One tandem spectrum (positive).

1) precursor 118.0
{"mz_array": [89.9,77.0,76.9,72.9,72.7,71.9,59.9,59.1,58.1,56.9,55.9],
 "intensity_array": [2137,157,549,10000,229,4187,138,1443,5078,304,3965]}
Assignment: Reads as inorganic or metal-containing ion. A better scan would help confirm this. RT = 591 s

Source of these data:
Instrument: ABI Sciex 5600 TripleTOF
Preparation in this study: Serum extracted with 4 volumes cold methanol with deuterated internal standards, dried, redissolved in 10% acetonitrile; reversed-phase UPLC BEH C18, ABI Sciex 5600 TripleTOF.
Run type: standard
Sample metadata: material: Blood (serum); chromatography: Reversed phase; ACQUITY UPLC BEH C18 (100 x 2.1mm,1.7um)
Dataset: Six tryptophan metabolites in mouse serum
